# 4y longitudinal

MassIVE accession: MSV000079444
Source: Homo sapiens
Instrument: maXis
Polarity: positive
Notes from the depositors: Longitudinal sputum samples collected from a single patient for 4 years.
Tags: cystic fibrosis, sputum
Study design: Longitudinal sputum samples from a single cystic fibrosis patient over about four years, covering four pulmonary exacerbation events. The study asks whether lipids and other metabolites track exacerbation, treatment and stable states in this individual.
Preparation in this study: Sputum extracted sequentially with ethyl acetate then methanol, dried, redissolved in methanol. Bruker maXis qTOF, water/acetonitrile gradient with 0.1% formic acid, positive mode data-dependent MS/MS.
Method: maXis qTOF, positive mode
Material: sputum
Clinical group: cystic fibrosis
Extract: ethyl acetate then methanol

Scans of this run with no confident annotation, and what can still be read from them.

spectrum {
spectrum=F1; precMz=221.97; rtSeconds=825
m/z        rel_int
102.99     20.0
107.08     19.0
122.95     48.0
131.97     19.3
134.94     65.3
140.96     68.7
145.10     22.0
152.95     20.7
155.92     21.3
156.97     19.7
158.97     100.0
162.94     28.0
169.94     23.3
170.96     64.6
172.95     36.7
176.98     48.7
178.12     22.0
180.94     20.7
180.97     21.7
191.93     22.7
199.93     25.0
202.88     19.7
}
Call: Likely inorganic or metal-containing ion. Estimated probability 0.65.

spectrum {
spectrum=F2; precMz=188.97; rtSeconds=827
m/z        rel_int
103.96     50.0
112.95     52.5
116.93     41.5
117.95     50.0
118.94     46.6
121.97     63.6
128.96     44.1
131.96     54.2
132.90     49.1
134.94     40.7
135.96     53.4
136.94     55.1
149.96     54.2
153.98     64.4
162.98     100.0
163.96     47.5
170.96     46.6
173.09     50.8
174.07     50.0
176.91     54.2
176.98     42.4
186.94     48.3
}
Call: Likely inorganic or metal-containing ion. Estimated probability 0.65.

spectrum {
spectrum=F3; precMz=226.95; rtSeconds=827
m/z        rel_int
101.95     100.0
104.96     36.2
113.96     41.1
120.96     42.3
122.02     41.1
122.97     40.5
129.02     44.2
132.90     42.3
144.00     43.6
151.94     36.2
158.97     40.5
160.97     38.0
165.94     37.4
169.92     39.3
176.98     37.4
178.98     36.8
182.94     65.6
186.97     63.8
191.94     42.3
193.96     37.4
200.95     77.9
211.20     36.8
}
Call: Likely inorganic or metal-containing ion. Estimated probability 0.65.
